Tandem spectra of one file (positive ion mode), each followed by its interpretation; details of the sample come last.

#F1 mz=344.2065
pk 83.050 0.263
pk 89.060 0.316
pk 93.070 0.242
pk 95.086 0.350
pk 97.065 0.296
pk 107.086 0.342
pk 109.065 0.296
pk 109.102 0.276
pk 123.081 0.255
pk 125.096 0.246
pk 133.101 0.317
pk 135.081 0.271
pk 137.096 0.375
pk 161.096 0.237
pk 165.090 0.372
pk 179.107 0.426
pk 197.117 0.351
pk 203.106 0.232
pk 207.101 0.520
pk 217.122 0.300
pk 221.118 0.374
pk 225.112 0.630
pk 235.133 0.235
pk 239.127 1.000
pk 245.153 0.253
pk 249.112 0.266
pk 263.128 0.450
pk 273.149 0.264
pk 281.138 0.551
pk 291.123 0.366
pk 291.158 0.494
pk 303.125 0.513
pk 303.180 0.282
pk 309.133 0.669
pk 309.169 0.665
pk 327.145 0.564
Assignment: Ion C17H30NO6+, likely [M+NH4]+ of C17H26O6; structure open. RT 5.9 min.
Annotated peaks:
- m/z 303.180 C15H27O6+ loss of C2H3N
- m/z 273.149 C17H21O3+ loss of H9NO3
- m/z 263.128 C15H19O4+ loss of C2H11NO2
- m/z 249.112 C14H17O4+ loss of C3H13NO2
- m/z 235.133 C14H19O3+ loss of C3H11NO3
- m/z 225.112 C12H17O4+ loss of C5H13NO2
- m/z 217.122 C14H17O2+ loss of C3H13NO4
- m/z 197.117 C11H17O3+ loss of C6H13NO3
- m/z 179.107 C11H15O2+ loss of C6H15NO4
- m/z 161.096 C11H13O+ loss of C6H17NO5
- m/z 137.096 C9H13O+
- m/z 135.081 C9H11O+
- m/z 133.101 C10H13+
- m/z 125.096 C8H13O+
- m/z 123.081 C8H11O+
- m/z 109.102 C8H13+
- m/z 109.065 C7H9O+
- m/z 107.086 C8H11+
- m/z 97.065 C6H9O+
- m/z 95.086 C7H11+
- m/z 93.070 C7H9+
- m/z 89.060 C4H9O2+
- m/z 83.050 C5H7O+

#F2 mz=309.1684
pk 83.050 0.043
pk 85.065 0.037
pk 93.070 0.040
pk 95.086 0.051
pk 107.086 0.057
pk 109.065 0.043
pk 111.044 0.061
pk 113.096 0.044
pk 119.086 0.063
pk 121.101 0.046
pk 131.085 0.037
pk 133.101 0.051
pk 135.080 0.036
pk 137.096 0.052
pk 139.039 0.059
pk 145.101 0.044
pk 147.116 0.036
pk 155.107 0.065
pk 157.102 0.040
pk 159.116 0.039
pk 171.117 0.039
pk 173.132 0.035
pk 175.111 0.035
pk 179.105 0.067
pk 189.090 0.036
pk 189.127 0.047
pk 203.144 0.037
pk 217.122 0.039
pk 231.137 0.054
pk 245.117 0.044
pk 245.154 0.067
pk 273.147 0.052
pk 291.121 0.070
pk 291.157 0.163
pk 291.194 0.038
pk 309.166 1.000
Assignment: Losses from the precursor: CH2O2 + H2O to 245.154, C6H10O5 to 147.116. Fragments with one fitting formula: 171.117 C13H15+, 157.102 C12H13+, 155.107 C9H15O2+, 139.039 C7H7O3+, 137.096 C9H13O+, 133.101 C10H13+, 131.085 C10H11+, 121.101 C9H13+, 119.086 C9H11+, 113.096 C7H13O+, 111.044 C6H7O2+, 109.065 C7H9O+, 107.086 C8H11+, 95.086 C7H11+, 93.070 C7H9+, 85.065 C5H9O+, 83.050 C5H7O+. RT 6.1 min.

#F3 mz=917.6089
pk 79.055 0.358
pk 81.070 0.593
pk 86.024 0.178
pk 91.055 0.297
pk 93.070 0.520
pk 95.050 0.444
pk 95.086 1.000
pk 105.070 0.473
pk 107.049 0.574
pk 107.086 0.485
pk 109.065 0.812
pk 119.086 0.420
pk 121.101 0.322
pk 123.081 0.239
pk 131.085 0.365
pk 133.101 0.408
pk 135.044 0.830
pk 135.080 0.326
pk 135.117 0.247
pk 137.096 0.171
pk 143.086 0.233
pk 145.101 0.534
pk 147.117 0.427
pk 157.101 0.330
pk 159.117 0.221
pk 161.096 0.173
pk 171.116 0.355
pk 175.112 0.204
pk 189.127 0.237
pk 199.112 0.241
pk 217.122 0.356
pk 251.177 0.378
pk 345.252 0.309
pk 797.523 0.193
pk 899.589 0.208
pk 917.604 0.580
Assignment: Fragments with one fitting formula: 147.117 C11H15+, 145.101 C11H13+, 143.086 C11H11+, 137.096 C9H13O+, 135.117 C10H15+, 135.080 C9H11O+, 133.101 C10H13+, 131.085 C10H11+, 123.081 C8H11O+, 121.101 C9H13+, 119.086 C9H11+, 109.065 C7H9O+, 107.086 C8H11+, 107.049 C7H7O+, 105.070 C8H9+, 95.086 C7H11+, 95.050 C6H7O+, 93.070 C7H9+, 91.055 C7H7+, 86.024 C3H4NO2+, 81.070 C6H9+, 79.055 C6H7+. RT 6.9 min.

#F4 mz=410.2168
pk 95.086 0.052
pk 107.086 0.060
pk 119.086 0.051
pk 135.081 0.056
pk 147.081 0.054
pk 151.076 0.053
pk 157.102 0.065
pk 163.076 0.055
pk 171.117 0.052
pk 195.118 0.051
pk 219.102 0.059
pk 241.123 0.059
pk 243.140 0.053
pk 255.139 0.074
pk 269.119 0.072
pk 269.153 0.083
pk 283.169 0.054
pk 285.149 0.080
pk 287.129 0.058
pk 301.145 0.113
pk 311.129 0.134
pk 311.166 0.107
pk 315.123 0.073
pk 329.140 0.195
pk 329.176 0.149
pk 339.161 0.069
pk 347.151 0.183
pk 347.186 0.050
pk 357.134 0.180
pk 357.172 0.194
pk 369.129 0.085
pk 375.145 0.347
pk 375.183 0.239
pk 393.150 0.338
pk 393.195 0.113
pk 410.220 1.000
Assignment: Ion C21H32NO7+, likely [M+NH4]+ of C21H28O7; structure open. RT 5.5 min.
Annotated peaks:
- m/z 410.220 precursor
- m/z 357.172 C21H25O5+ loss of 2 H2O + NH3
- m/z 347.186 C20H27O5+ loss of CH5NO2
- m/z 347.151 C19H23O6+ loss of C2H9NO
- m/z 339.161 C21H23O4+ loss of H9NO3
- m/z 329.176 C20H25O4+ loss of CH7NO3
- m/z 329.140 C19H21O5+ loss of C2H11NO2
- m/z 315.123 C18H19O5+ loss of C3H13NO2
- m/z 311.129 C19H19O4+ loss of C2H13NO3
- m/z 301.145 C18H21O4+ loss of C3H11NO3
- m/z 285.149 C18H21O3+ loss of C3H11NO4
- m/z 283.169 C19H23O2+ loss of C2H9NO5
- m/z 269.153 C18H21O2+ loss of C3H11NO5
- m/z 219.102 C13H15O3+ loss of C8H17NO4
- m/z 195.118 C15H15+
- m/z 171.117 C13H15+
- m/z 163.076 C10H11O2+
- m/z 157.102 C12H13+
- m/z 151.076 C9H11O2+
- m/z 147.081 C10H11O+
- m/z 135.081 C9H11O+
- m/z 119.086 C9H11+
- m/z 107.086 C8H11+
- m/z 95.086 C7H11+

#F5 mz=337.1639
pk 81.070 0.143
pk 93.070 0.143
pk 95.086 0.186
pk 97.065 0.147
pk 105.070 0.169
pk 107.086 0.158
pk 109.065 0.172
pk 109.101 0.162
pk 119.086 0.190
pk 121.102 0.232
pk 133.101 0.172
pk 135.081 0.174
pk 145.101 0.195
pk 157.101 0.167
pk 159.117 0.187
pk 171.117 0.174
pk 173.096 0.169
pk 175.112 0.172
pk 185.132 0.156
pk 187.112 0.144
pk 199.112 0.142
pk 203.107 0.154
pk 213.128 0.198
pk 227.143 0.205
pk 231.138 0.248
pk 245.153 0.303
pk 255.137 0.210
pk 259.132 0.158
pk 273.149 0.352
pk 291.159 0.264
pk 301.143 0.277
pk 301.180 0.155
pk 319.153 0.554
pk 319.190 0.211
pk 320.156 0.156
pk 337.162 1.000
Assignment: Losses from the precursor: H2O to 319.153, 2 H2O to 301.143, CH2O2 to 291.159, CH2O2 + H2O to 273.149. Fragments with one fitting formula: 171.117 C13H15+, 159.117 C12H15+, 157.101 C12H13+, 145.101 C11H13+, 135.081 C9H11O+, 133.101 C10H13+, 121.102 C9H13+, 119.086 C9H11+, 109.101 C8H13+, 109.065 C7H9O+, 107.086 C8H11+, 105.070 C8H9+, 97.065 C6H9O+, 95.086 C7H11+, 93.070 C7H9+, 81.070 C6H9+. RT 6.6 min.

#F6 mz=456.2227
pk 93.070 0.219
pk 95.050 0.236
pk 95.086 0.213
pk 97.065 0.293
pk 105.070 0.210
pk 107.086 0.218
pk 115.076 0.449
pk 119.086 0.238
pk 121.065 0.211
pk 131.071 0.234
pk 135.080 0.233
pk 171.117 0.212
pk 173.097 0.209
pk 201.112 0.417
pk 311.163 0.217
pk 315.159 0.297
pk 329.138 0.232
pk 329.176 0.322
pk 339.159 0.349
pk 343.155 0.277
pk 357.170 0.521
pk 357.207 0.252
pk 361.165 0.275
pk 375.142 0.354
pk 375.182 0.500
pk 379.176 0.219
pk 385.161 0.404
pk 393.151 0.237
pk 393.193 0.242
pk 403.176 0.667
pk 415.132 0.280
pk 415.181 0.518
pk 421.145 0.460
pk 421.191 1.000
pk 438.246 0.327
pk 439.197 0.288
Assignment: Tentative composition C22H34NO9+. RT 6.0 min.
Annotated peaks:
- m/z 439.197 C22H31O9+ loss of NH3
- m/z 403.176 C22H27O7+ loss of 2 H2O + NH3
- m/z 393.193 C21H29O7+ loss of CH5NO2
- m/z 379.176 C20H27O7+ loss of C2H7NO2
- m/z 375.182 C21H27O6+ loss of CH7NO3
- m/z 361.165 C20H25O6+ loss of C2H9NO3
- m/z 357.170 C21H25O5+ loss of CH9NO4
- m/z 343.155 C20H23O5+ loss of C2H11NO4
- m/z 339.159 C21H23O4+ loss of CH11NO5
- m/z 329.176 C20H25O4+ loss of C2H9NO5
- m/z 315.159 C19H23O4+ loss of C3H11NO5
- m/z 201.112 C10H17O4+
- m/z 173.097 C12H13O+
- m/z 171.117 C13H15+
- m/z 135.080 C9H11O+
- m/z 131.071 C6H11O3+
- m/z 121.065 C8H9O+
- m/z 119.086 C9H11+
- m/z 115.076 C6H11O2+
- m/z 107.086 C8H11+
- m/z 105.070 C8H9+
- m/z 97.065 C6H9O+
- m/z 95.086 C7H11+
- m/z 95.050 C6H7O+
- m/z 93.070 C7H9+

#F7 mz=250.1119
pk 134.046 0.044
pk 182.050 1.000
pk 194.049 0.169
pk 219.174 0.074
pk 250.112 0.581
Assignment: Tentatively N-(3-methylbut-2-enyl)-2-methylsulfanyl-7H-purin-6-amine, CSc1nc(NCC=C(C)C)c2[nH]cnc2n1 (C11H15N5S, [M+H]+). RT 7.1 min.
Ranked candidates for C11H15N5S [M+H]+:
- 60% N-(3-methylbut-2-enyl)-2-methylsulfanyl-7H-purin-6-amine, CSc1nc(NCC=C(C)C)c2[nH]cnc2n1
- 40% not listed
Annotated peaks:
- m/z 250.112 precursor
- m/z 194.049 C7H8N5S+ loss of C4H8
- m/z 182.050 C6H8N5S+ loss of C5H8
- m/z 134.046 C5H4N5+ loss of C6H12S

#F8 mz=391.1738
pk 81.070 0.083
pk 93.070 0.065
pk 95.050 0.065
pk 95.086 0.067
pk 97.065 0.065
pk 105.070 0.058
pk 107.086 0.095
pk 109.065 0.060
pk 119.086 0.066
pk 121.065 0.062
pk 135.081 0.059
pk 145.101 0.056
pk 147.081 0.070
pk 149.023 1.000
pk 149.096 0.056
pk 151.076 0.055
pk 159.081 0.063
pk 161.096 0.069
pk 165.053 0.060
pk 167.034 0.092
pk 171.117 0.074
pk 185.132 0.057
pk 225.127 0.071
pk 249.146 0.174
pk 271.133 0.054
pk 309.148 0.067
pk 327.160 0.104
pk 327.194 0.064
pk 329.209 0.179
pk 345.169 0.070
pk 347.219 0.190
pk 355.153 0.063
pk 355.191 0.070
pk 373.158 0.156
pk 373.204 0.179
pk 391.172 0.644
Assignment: Ion C21H27O7+, likely [M+H]+ of C21H26O7; structure open. A better scan would help confirm this. RT 6.5 min.
Ranked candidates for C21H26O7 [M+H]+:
- 15% Salvinorin B, COC(=O)C1CC(O)C(=O)C2C1(C)CCC1C(=O)OC(c3ccoc3)CC12C
- 85% not listed
Annotated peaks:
- m/z 391.172 precursor
- m/z 345.169 C20H25O5+ loss of CH2O2
- m/z 327.160 C20H23O4+ loss of CH2O2 + H2O
- m/z 271.133 C17H19O3+ loss of C4H8O4
- m/z 225.127 C16H17O+ loss of C5H10O6
- m/z 185.132 C14H17+
- m/z 171.117 C13H15+
- m/z 167.034 C8H7O4+
- m/z 161.096 C11H13O+
- m/z 159.081 C11H11O+
- m/z 151.076 C9H11O2+
- m/z 149.096 C10H13O+
- m/z 149.023 C8H5O3+
- m/z 147.081 C10H11O+
- m/z 145.101 C11H13+
- m/z 135.081 C9H11O+
- m/z 121.065 C8H9O+
- m/z 119.086 C9H11+
- m/z 109.065 C7H9O+
- m/z 107.086 C8H11+
- m/z 105.070 C8H9+
- m/z 97.065 C6H9O+
- m/z 95.086 C7H11+
- m/z 95.050 C6H7O+
- m/z 93.070 C7H9+
- m/z 81.070 C6H9+

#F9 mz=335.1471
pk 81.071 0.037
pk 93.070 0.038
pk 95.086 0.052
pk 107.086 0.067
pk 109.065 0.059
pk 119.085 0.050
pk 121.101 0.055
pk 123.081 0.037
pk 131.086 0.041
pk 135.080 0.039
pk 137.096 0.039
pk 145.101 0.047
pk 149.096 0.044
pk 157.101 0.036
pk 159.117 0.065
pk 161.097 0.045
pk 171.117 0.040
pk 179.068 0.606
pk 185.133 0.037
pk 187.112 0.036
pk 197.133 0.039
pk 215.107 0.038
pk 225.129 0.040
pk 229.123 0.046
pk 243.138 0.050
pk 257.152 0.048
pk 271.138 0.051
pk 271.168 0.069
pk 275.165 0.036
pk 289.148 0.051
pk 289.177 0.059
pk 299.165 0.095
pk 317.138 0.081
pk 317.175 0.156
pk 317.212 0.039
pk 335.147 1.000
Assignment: Tentative composition C16H24NaO6+. Another ion of the same compound would help confirm this. RT 6.7 min.
Annotated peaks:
- m/z 335.147 precursor
- m/z 257.152 C15H22NaO2+ loss of CH2O4
- m/z 243.138 C16H19O2+ loss of H5NaO4
- m/z 229.123 C15H17O2+ loss of CH7NaO4
- m/z 215.107 C14H15O2+ loss of C2H9NaO4
- m/z 197.133 C15H17+ loss of CH7NaO6
- m/z 187.112 C13H15O+ loss of C3H9NaO5
- m/z 185.133 C14H17+ loss of C2H7NaO6
- m/z 179.068 C8H12NaO3+ loss of C8H12O3
- m/z 171.117 C13H15+ loss of C3H9NaO6
- m/z 161.097 C11H13O+ loss of C5H11NaO5
- m/z 159.117 C12H15+ loss of C4H9NaO6
- m/z 157.101 C12H13+ loss of C4H11NaO6
- m/z 149.096 C10H13O+ loss of C6H11NaO5
- m/z 145.101 C11H13+ loss of C5H11NaO6
- m/z 137.096 C9H13O+ loss of C7H11NaO5
- m/z 135.080 C9H11O+
- m/z 131.086 C10H11+
- m/z 123.081 C8H11O+
- m/z 121.101 C9H13+
- m/z 119.085 C9H11+
- m/z 109.065 C7H9O+
- m/z 107.086 C8H11+
- m/z 95.086 C7H11+
- m/z 93.070 C7H9+
- m/z 81.071 C6H9+

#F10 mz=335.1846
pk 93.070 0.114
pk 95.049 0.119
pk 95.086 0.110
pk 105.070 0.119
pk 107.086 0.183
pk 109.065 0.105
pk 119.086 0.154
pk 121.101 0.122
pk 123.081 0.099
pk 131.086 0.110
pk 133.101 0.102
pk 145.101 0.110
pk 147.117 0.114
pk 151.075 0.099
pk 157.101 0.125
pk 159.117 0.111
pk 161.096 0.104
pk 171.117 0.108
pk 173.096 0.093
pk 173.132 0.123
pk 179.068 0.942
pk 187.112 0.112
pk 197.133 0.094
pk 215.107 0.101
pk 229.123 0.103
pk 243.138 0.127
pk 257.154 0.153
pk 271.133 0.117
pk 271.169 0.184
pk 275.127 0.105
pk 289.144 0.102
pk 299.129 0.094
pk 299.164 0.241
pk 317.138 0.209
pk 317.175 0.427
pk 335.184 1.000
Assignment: Losses from the precursor: H2O to 317.175, 2 H2O to 299.164, CH2O2 + H2O to 271.169, C6H10O5 to 173.132. Fragments with one fitting formula: 173.132 C13H17+, 159.117 C12H15+, 157.101 C12H13+, 147.117 C11H15+, 145.101 C11H13+, 133.101 C10H13+, 131.086 C10H11+, 123.081 C8H11O+, 121.101 C9H13+, 119.086 C9H11+, 109.065 C7H9O+, 107.086 C8H11+, 105.070 C8H9+, 95.086 C7H11+, 95.049 C6H7O+, 93.070 C7H9+. RT 6.7 min.

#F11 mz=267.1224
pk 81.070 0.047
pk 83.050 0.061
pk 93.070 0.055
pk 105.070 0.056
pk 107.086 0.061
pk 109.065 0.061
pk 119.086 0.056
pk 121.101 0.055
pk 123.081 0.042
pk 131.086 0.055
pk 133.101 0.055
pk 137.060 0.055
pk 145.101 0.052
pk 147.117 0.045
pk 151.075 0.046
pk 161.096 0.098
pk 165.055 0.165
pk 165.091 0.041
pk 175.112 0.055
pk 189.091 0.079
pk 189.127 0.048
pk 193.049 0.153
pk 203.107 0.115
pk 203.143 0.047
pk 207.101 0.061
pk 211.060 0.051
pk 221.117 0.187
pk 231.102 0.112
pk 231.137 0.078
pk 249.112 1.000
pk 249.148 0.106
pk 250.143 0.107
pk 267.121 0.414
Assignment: Ion C14H19O5+, likely [M+H]+ of C14H18O5; structure open. RT 6.0 min.
Annotated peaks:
- m/z 267.121 precursor
- m/z 249.112 C14H17O4+ loss of H2O
- m/z 231.102 C14H15O3+ loss of 2 H2O
- m/z 221.117 C13H17O3+ loss of CH2O2
- m/z 211.060 C10H11O5+ loss of C4H8
- m/z 203.107 C13H15O2+ loss of CH2O2 + H2O
- m/z 193.049 C10H9O4+ loss of C4H10O
- m/z 189.127 C13H17O+ loss of CH2O4
- m/z 189.091 C12H13O2+ loss of C2H6O3
- m/z 175.112 C12H15O+ loss of C2H4O4
- m/z 165.091 C10H13O2+ loss of C4H6O3
- m/z 165.055 C9H9O3+ loss of C5H10O2
- m/z 161.096 C11H13O+ loss of C3H6O4
- m/z 151.075 C9H11O2+ loss of C5H8O3
- m/z 147.117 C11H15+ loss of C3H4O5
- m/z 145.101 C11H13+ loss of C3H6O5
- m/z 137.060 C8H9O2+ loss of C6H10O3
- m/z 133.101 C10H13+ loss of C4H6O5
- m/z 131.086 C10H11+ loss of C4H8O5
- m/z 123.081 C8H11O+ loss of C6H8O4
- m/z 121.101 C9H13+ loss of C5H6O5
- m/z 119.086 C9H11+ loss of C5H8O5
- m/z 109.065 C7H9O+ loss of C7H10O4
- m/z 107.086 C8H11+ loss of C6H8O5
- m/z 105.070 C8H9+ loss of C6H10O5
- m/z 93.070 C7H9+ loss of C7H10O5
- m/z 83.050 C5H7O+ loss of C9H12O4
- m/z 81.070 C6H9+ loss of C8H10O5

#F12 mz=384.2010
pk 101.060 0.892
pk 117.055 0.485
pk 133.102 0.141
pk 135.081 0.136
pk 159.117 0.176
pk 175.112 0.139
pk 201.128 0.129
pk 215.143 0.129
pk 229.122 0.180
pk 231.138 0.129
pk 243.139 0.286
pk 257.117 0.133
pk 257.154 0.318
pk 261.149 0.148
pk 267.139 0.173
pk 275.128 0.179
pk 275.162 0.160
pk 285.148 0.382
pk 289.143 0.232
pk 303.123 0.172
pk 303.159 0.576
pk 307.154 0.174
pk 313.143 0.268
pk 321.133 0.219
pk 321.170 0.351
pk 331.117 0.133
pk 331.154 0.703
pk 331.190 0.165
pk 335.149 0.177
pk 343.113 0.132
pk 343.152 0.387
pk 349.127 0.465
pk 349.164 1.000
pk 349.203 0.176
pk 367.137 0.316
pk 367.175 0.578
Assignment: Ion C19H30NO7+, likely [M+NH4]+ of C19H26O7; structure open. RT 5.8 min.
Annotated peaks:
- m/z 367.175 C19H27O7+ loss of NH3
- m/z 335.149 C18H23O6+ loss of CH7NO
- m/z 321.170 C18H25O5+ loss of CH5NO2
- m/z 307.154 C17H23O5+ loss of C2H7NO2
- m/z 303.159 C18H23O4+ loss of CH7NO3
- m/z 303.123 C17H19O5+ loss of C2H11NO2
- m/z 285.148 C18H21O3+ loss of CH9NO4
- m/z 275.128 C16H19O4+ loss of C3H11NO3
- m/z 267.139 C18H19O2+ loss of CH11NO5
- m/z 261.149 C16H21O3+ loss of C3H9NO4
- m/z 257.154 C17H21O2+ loss of C2H9NO5
- m/z 257.117 C16H17O3+ loss of C3H13NO4
- m/z 243.139 C16H19O2+ loss of C3H11NO5
- m/z 231.138 C15H19O2+ loss of C4H11NO5
- m/z 215.143 C15H19O+ loss of C4H11NO6
- m/z 201.128 C14H17O+ loss of C5H13NO6
- m/z 175.112 C12H15O+
- m/z 159.117 C12H15+
- m/z 135.081 C9H11O+
- m/z 133.102 C10H13+
- m/z 117.055 C5H9O3+
- m/z 101.060 C5H9O2+

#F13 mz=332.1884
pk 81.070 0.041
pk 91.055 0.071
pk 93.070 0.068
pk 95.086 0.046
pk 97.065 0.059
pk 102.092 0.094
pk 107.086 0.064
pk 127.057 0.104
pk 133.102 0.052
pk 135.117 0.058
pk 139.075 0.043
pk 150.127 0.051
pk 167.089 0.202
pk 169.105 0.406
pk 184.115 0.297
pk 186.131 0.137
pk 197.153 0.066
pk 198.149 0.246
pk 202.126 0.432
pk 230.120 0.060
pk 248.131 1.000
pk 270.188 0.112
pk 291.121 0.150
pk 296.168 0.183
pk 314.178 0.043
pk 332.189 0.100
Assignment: Ion C16H30NO4S+, likely [M+H]+ of C16H29NO4S; structure open. RT 6.8 min.
Annotated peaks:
- m/z 332.189 precursor
- m/z 314.178 C16H28NO3S+ loss of H2O
- m/z 248.131 C11H22NO3S+ loss of C5H8O
- m/z 202.126 C10H20NOS+ loss of C6H10O3
- m/z 198.149 C11H20NO2+ loss of C5H10O2S
- m/z 197.153 C12H21O2+ loss of C4H9NO2S
- m/z 186.131 C10H20NS+ loss of C6H10O4
- m/z 184.115 C10H18NS+ loss of C6H12O4
- m/z 169.105 C10H17S+ loss of C6H13NO4
- m/z 167.089 C10H15S+ loss of C6H15NO4
- m/z 150.127 C10H16N+ loss of C6H14O4S
- m/z 139.075 C8H11O2+ loss of C8H19NO2S
- m/z 135.117 C10H15+ loss of C6H15NO4S
- m/z 133.102 C10H13+ loss of C6H17NO4S
- m/z 127.057 C7H11S+
- m/z 107.086 C8H11+
- m/z 102.092 C5H12NO+
- m/z 97.065 C6H9O+
- m/z 95.086 C7H11+
- m/z 93.070 C7H9+
- m/z 91.055 C7H7+
- m/z 81.070 C6H9+

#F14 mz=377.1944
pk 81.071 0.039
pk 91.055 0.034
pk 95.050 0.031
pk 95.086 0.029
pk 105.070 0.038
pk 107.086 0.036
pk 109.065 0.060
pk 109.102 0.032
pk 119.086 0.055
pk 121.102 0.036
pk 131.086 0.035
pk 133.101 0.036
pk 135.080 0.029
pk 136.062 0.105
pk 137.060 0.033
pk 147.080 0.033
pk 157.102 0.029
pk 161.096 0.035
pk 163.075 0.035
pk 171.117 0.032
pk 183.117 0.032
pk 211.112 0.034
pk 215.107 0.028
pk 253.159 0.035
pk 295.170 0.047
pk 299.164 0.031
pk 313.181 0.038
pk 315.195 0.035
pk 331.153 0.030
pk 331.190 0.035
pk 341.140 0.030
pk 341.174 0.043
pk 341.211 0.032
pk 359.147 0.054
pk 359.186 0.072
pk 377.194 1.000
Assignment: Losses from the precursor: H2O to 359.186, 2 H2O to 341.174, CH2O2 to 331.190, C2H6O to 331.153. Fragments with one fitting formula: 171.117 C13H15+, 157.102 C12H13+, 147.080 C10H11O+, 136.062 C5H6N5+, 135.080 C9H11O+, 133.101 C10H13+, 131.086 C10H11+, 121.102 C9H13+, 119.086 C9H11+, 109.102 C8H13+, 109.065 C7H9O+, 107.086 C8H11+, 105.070 C8H9+, 95.086 C7H11+, 95.050 C6H7O+, 91.055 C7H7+, 81.071 C6H9+. RT 6.9 min.

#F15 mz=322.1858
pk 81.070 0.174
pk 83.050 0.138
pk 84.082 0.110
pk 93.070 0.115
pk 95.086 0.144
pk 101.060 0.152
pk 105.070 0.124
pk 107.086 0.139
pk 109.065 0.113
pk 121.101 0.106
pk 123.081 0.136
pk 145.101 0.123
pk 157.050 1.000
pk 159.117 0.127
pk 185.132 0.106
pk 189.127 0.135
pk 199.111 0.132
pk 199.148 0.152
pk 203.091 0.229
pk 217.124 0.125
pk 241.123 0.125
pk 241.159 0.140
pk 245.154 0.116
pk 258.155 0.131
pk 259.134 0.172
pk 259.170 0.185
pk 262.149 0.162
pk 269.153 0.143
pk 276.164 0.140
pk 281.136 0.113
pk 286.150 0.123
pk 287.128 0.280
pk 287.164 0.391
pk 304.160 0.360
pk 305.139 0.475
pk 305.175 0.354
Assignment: Tentative composition C14H28NO7+. RT 6.7 min.

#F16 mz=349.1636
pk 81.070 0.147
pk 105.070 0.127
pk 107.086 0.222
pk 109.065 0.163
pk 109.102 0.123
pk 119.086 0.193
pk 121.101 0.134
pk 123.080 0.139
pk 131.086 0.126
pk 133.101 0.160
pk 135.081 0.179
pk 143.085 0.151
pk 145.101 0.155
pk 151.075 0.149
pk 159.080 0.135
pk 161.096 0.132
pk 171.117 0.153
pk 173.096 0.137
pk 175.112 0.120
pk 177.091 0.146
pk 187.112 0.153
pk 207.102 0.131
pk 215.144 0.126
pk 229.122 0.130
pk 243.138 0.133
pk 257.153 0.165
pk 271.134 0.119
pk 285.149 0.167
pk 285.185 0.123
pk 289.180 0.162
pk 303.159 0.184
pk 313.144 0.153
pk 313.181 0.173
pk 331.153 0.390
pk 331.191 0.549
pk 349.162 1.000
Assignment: Losses from the precursor: H2O to 331.153, CH2O2 to 303.159, CH2O2 + H2O to 285.149, C6H10O5 to 187.112. Fragments with one fitting formula: 159.080 C11H11O+, 135.081 C9H11O+, 133.101 C10H13+, 131.086 C10H11+, 123.080 C8H11O+, 121.101 C9H13+, 119.086 C9H11+, 109.102 C8H13+, 109.065 C7H9O+, 107.086 C8H11+, 105.070 C8H9+, 81.070 C6H9+. RT 6.8 min.

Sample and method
Source given for the study: environmental samples
Acquired on: Q Exactive
Preparation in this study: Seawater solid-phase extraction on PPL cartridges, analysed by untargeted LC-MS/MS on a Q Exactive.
Material: coastal sea water DOM
Extract: PPL solid-phase extraction
Data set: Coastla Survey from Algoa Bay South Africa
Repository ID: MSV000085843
